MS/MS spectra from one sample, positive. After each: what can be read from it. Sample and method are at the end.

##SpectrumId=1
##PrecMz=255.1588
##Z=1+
79.0543	30
81.0699	54 (C6H9+)
83.0493	25
85.0284	145 (C4H5O2+)
85.0647	20
93.0697	56 (C7H9+)
95.0489	21
95.0854	136 (C7H11+)
97.0646	32
99.0440	65 (C5H7O2+)
101.0597	62 (C5H9O2+)
105.0699	21
107.0855	47 (C8H11+)
109.0648	30
109.1012	20
111.0800	23
121.1011	47 (C9H13+)
123.0802	194
133.1012	25
135.1167	59 (C10H15+)
139.1116	26
141.0908	384 (C8H13O2+)
145.1009	32
151.0752	182 (C9H11O2+)
151.1112	28
153.1273	64 (C10H17O+)
163.1114	37
169.0858	1000 (C9H13O3+)
181.0493	599
181.1219	31
191.1063	26
191.1427	35
209.0806	292
209.1534	131 (C13H21O2+)
237.1474	30
255.1578	68 (precursor)
Interpretation: Ion C14H23O4+, likely [M+H]+ of C14H22O4; structure open. Elutes at 3.5 min.

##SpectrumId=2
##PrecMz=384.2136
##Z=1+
81.0702	10
86.0964	211 (C5H12N+)
89.0597	16
93.0699	11
95.0492	11
97.0643	11
99.0440	21
101.0597	13
104.1069	818 (C5H14NO+)
109.0647	14
117.0544	109 (C5H9O3+)
117.0909	26
123.0798	17
124.9996	82 (C2H6O4P+)
125.0962	10
127.1113	26
131.0702	13
135.0802	12
149.0602	10
155.0812	24
163.0147	13
163.0750	13
167.0699	15
184.0731	1000 (C5H15NO4P+)
201.1483	97 (C11H21O3+)
209.1177	10
223.1445	11
258.1099	19
261.9751	10
292.1957	12
292.2269	28
307.1308	14
338.2006	13
366.2009	100
384.2090	203
Interpretation: Tentatively the lipid LPC 8:0 (C16H34NO7P, [M+H]+). Elutes at 3.5 min.

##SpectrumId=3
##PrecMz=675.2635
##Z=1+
81.0335	20
85.0284	16
109.0287	12
111.0437	27
125.0595	45 (C7H9O2+)
133.0642	20
137.0596	110 (C8H9O2+)
151.0388	1000 (C8H7O3+)
163.0754	46 (C10H11O2+)
169.0494	101 (C8H9O4+)
189.0908	11
295.0803	28
313.0917	47 (C14H17O8+)
639.3563	17
Interpretation: Tentatively COc1cc(CC(CO)C(CO)Cc2ccc(OC3OC(COC(=O)c4ccc(O)c(OC)c4)C(O)C(O)C3O)c(OC)c2)ccc1O or a related isomer (C34H42O14, [M+H]+). Likely class: Lignan glycosides. Elutes at 3.5 min.
Possible structures for C34H42O14 [M+H]+ (probability): COc1cc(CC(CO)C(CO)Cc2ccc(OC3OC(COC(=O)c4ccc(O)c(OC)c4)C(O)C(O)C3O)c(OC)c2)ccc1O (0.41); not listed (0.59)

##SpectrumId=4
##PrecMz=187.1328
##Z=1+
79.0542	64 (C6H7+)
81.0700	114 (C6H9+)
91.0537	29
93.0701	39
95.0487	26
95.0855	1000 (C7H11+)
97.0650	155 (C6H9O+)
105.0700	62 (C8H9+)
107.0491	26
107.9918	26
113.0593	49 (C6H9O2+)
117.0699	58 (C9H9+)
119.0853	32
123.0805	131
126.9942	51
127.0753	29
129.0695	43
131.0855	161
141.0700	43
141.0911	170 (C8H13O2+)
145.0650	123
145.1011	285
151.0747	41
159.0805	233
159.1015	153 (C8H15O3+)
159.1167	184
169.0874	25
169.1008	96
172.0879	43
Interpretation: Ion C10H19O3+, likely [M+H]+ of C10H18O3; structure open. Elutes at 3.6 min.

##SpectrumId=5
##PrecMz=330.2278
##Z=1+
81.0698	51 (C6H9+)
83.0488	32
93.0697	40
95.0490	38
95.0854	60 (C7H11+)
99.0440	47 (C5H7O2+)
105.0700	34
111.0806	64 (C7H11O+)
121.1009	47 (C9H13+)
123.0801	96
125.0955	32
127.0746	61 (C7H11O2+)
129.0905	35
135.0807	36
139.0751	92 (C8H11O2+)
141.0909	235 (C8H13O2+)
145.1015	34
149.0958	33
149.1325	29
151.0753	124 (C9H11O2+)
153.0910	36
157.0862	147 (C8H13O3+)
158.0798	30
167.1069	77 (C10H15O2+)
169.0858	1000 (C9H13O3+)
189.1267	32
195.1012	54
209.1166	35
249.1484	203 (C15H21O3+)
259.1686	29
267.1594	218 (C15H23O4+)
277.1819	36
295.1541	78
295.1880	31
313.1648	289
315.0860	144
Interpretation: Ion C17H32NO5+, likely [M+NH4]+ of C17H28O5; structure open. Elutes at 3.6 min.

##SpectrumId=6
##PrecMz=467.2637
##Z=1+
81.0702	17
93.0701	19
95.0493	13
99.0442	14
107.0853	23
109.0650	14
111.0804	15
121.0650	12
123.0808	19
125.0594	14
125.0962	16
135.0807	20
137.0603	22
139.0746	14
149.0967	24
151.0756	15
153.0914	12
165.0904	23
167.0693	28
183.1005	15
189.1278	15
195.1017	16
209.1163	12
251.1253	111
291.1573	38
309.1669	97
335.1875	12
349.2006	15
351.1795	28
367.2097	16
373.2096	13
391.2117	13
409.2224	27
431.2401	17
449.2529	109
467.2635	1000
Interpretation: Mass differences fit H2O to 449.2529. Small ions: 153.0914 C9H13O2+, 151.0756 C9H11O2+, 125.0594 C7H9O2+, 121.0650 C8H9O+, 111.0804 C7H11O+, 109.0650 C7H9O+, 107.0853 C8H11+, 99.0442 C5H7O2+, 95.0493 C6H7O+, 93.0701 C7H9+, 81.0702 C6H9+. Elutes at 3.6 min.

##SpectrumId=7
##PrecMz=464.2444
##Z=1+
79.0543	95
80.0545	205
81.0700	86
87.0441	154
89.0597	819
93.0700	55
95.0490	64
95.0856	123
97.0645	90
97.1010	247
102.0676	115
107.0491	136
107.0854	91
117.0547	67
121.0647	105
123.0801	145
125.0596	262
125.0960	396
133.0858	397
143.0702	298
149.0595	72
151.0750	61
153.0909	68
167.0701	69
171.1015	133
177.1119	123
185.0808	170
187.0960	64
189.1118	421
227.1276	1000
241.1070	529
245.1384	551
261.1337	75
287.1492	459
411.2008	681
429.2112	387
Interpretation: Small ions: 171.1015 C9H15O3+, 143.0702 C7H11O3+, 133.0858 C6H13O3+, 125.0596 C7H9O2+, 121.0647 C8H9O+, 117.0547 C5H9O3+, 107.0854 C8H11+, 107.0491 C7H7O+, 97.1010 C7H13+, 97.0645 C6H9O+, 95.0856 C7H11+, 95.0490 C6H7O+, 93.0700 C7H9+, 89.0597 C4H9O2+, 87.0441 C4H7O2+, 81.0700 C6H9+, 79.0543 C6H7+. Elutes at 3.6 min.

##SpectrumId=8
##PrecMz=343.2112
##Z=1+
79.0543	126 (C6H7+)
81.0334	99 (C5H5O+)
81.0701	243 (C6H9+)
83.0492	160 (C5H7O+)
83.0856	120 (C6H11+)
85.0648	133 (C5H9O+)
91.0541	121 (C7H7+)
93.0698	184 (C7H9+)
95.0492	178 (C6H7O+)
95.0854	289 (C7H11+)
97.0647	120 (C6H9O+)
97.1011	162 (C7H13+)
99.0439	220 (C5H7O2+)
101.0596	108 (C5H9O2+)
105.0696	118 (C8H9+)
107.0854	266 (C8H11+)
109.0648	365 (C7H9O+)
109.1011	100 (C8H13+)
111.0439	117 (C6H7O2+)
119.0855	110 (C9H11+)
121.0647	120 (C8H9O+)
123.0802	117
125.0595	128 (C7H9O2+)
125.0964	253
131.0853	147 (C10H11+)
133.0282	346 (C8H5O2+)
135.0801	130
137.0596	526 (C8H9O2+)
137.0961	104 (C9H13O+)
145.1012	122 (C11H13+)
149.0962	137 (C10H13O+)
159.0804	165 (C11H11O+)
165.0541	141 (C9H9O3+)
166.0624	288 (C9H10O3+•)
181.0493	1000 (C9H9O4+)
325.1424	114
Interpretation: Best ion formula, uncertain: C18H31O6+. This ion alone may not settle the call. Elutes at 3.6 min.

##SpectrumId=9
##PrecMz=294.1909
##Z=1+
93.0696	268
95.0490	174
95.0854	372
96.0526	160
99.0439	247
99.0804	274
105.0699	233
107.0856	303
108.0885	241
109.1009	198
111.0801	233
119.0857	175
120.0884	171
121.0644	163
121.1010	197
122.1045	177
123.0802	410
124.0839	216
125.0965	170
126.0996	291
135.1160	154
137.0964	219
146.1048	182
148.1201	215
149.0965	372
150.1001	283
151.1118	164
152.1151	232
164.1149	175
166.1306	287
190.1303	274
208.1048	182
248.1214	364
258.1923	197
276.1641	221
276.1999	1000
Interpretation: Best ion formula, uncertain: C13H28NO6+. This scan alone may not settle the call. Elutes at 3.7 min.

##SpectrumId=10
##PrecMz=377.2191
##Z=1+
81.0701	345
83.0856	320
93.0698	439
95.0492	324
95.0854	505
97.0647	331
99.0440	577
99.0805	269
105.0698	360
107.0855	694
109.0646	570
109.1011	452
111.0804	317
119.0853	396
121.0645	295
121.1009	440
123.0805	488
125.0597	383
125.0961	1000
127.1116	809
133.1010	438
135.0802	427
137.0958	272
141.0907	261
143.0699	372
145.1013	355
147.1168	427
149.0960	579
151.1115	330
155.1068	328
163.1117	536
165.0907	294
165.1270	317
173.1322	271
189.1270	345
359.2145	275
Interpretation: Small ions: 173.1322 C13H17+, 165.1270 C11H17O+, 163.1117 C11H15O+, 155.1068 C9H15O2+, 151.1115 C10H15O+, 149.0960 C10H13O+, 147.1168 C11H15+, 145.1013 C11H13+, 143.0699 C7H11O3+, 141.0907 C8H13O2+, 137.0958 C9H13O+, 133.1010 C10H13+, 127.1116 C8H15O+, 125.0597 C7H9O2+, 121.1009 C9H13+, 121.0645 C8H9O+, 119.0853 C9H11+, 111.0804 C7H11O+, 109.1011 C8H13+, 109.0646 C7H9O+, 107.0855 C8H11+, 105.0698 C8H9+, 99.0805 C6H11O+, 99.0440 C5H7O2+, 97.0647 C6H9O+, 95.0854 C7H11+, 95.0492 C6H7O+, 93.0698 C7H9+, 83.0856 C6H11+, 81.0701 C6H9+. Elutes at 3.7 min.

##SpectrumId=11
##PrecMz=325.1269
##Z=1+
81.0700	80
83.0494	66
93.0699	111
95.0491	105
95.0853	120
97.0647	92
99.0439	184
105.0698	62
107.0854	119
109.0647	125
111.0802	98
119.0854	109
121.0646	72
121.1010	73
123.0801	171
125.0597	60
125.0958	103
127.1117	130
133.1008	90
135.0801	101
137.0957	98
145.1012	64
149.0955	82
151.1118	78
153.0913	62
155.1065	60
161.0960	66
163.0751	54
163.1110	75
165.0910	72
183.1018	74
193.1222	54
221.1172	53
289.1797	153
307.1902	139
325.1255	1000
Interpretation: Mass differences fit C6H10O5 to 163.0751, C6H8O6 to 149.0955. Small ions: 165.0910 C10H13O2+, 155.1065 C9H15O2+, 153.0913 C9H13O2+, 151.1118 C10H15O+, 145.1012 C11H13+, 137.0957 C9H13O+, 133.1008 C10H13+, 127.1117 C8H15O+, 125.0597 C7H9O2+, 121.1010 C9H13+, 121.0646 C8H9O+, 119.0854 C9H11+, 111.0802 C7H11O+, 109.0647 C7H9O+, 107.0854 C8H11+, 105.0698 C8H9+, 99.0439 C5H7O2+, 97.0647 C6H9O+, 95.0853 C7H11+, 95.0491 C6H7O+, 93.0699 C7H9+, 83.0494 C5H7O+, 81.0700 C6H9+. Elutes at 3.7 min.

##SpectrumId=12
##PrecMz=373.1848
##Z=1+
79.0545	99 (C6H7+)
81.0699	139 (C6H9+)
83.0492	354 (C5H7O+)
83.0856	274 (C6H11+)
91.0541	43 (C7H7+)
93.0701	90 (C7H9+)
95.0853	59 (C7H11+)
97.0646	48 (C6H9O+)
97.1012	963 (C7H13+)
99.0442	56 (C5H7O2+)
101.0597	900 (C5H9O2+)
107.0490	48 (C7H7O+)
107.0855	348 (C8H11+)
109.0648	60 (C7H9O+)
109.1011	38
111.0440	945 (C6H7O2+)
111.0801	61 (C7H11O+)
119.0854	47 (C9H11+)
121.0648	53 (C8H9O+)
121.1011	52 (C9H13+)
123.0802	62
125.0960	1000
129.0545	431 (C6H9O3+)
135.0804	125
147.0649	110 (C6H11O4+)
149.0955	46 (C10H13O+)
153.0907	74 (C9H13O2+)
161.0958	43 (C11H13O+)
163.1110	42 (C11H15O+)
171.1013	117 (C9H15O3+)
185.0805	117 (C9H13O4+)
189.1119	588 (C9H17O4+)
205.1217	48 (C13H17O2+)
227.1277	346 (C12H19O4+)
245.1381	71 (C12H21O5+)
373.1858	692 (precursor)
Interpretation: Best ion formula, uncertain: C18H29O8+. This ion alone may not settle the call. Elutes at 3.7 min.

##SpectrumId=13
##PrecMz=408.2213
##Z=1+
89.0301	127
89.0596	131 (C4H9O2+)
93.0698	277 (C7H9+)
97.0646	138 (C6H9O+)
97.1012	305 (C7H13+)
101.0596	146 (C5H9O2+)
107.0856	280 (C8H11+)
109.0643	165 (C7H9O+)
111.0441	246 (C6H7O2+)
121.0643	156 (C8H9O+)
124.0748	122
125.0960	447
129.0550	119 (C6H9O3+)
171.1020	167 (C9H15O3+)
185.0805	318 (C9H13O4+)
189.1120	283 (C9H17O4+)
195.1021	142 (C11H15O3+)
203.0909	220 (C9H15O5+)
227.1271	1000 (C12H19O4+)
241.8518	126
245.1377	376 (C12H21O5+)
245.9820	112
252.1278	161
262.1190	178 (C15H18O4+•)
279.7631	134
283.8288	126
373.1850	849 (C18H29O8+)
390.1964	340
Interpretation: Best ion formula, uncertain: C18H34NO9+. Elutes at 3.7 min.

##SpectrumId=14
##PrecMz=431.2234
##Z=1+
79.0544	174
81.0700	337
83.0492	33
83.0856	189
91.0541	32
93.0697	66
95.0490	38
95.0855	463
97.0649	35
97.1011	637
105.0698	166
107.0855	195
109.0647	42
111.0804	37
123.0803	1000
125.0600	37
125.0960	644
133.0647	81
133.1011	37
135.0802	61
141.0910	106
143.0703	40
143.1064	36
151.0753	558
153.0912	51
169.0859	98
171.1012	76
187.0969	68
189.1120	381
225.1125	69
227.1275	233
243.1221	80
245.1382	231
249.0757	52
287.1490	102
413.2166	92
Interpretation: Small ions: 171.1012 C9H15O3+, 153.0912 C9H13O2+, 141.0910 C8H13O2+, 107.0855 C8H11+, 105.0698 C8H9+, 97.1011 C7H13+, 95.0855 C7H11+, 93.0697 C7H9+, 83.0856 C6H11+, 81.0700 C6H9+, 79.0544 C6H7+. Tentative formulas, best first: C16H35N2O11+, score 0.35. Elutes at 3.8 min.

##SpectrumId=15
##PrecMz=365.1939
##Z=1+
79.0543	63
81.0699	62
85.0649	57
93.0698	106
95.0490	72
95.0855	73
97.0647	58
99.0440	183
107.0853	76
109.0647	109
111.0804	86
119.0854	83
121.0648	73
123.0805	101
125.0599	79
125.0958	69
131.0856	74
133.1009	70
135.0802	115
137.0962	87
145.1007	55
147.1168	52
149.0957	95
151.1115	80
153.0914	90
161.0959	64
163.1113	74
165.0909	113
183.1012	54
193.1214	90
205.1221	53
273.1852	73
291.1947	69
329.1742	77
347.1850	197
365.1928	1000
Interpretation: Mass differences fit C2H2O3 to 291.1947. Small ions: 163.1113 C11H15O+, 153.0914 C9H13O2+, 151.1115 C10H15O+, 149.0957 C10H13O+, 147.1168 C11H15+, 145.1007 C11H13+, 137.0962 C9H13O+, 133.1009 C10H13+, 131.0856 C10H11+, 125.0599 C7H9O2+, 121.0648 C8H9O+, 119.0854 C9H11+, 111.0804 C7H11O+, 109.0647 C7H9O+, 107.0853 C8H11+, 99.0440 C5H7O2+, 97.0647 C6H9O+, 95.0855 C7H11+, 95.0490 C6H7O+, 93.0698 C7H9+, 85.0649 C5H9O+, 81.0699 C6H9+, 79.0543 C6H7+. Elutes at 3.8 min.

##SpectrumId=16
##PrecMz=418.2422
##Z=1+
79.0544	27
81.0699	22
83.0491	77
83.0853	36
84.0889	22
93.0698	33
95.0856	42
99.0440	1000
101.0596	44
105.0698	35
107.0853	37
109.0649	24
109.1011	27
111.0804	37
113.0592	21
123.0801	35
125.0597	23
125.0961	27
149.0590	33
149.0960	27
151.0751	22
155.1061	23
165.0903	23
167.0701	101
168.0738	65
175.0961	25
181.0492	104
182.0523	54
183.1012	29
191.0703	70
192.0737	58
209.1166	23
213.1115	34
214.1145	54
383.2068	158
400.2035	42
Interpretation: Small ions: 99.0440 C5H7O2+, 83.0491 C5H7O+. Tentative formulas, best first: C20H36NO8+, score 0.11. Elutes at 3.8 min.

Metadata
Species named by the depositors: Homo sapiens
Mass spectrometer: Q Exactive
Study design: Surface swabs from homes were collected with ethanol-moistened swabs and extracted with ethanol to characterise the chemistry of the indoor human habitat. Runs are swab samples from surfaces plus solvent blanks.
Setting: house
Extract: ethanol
Material: surface swab
Data set: Homechem LCMS data
Keywords: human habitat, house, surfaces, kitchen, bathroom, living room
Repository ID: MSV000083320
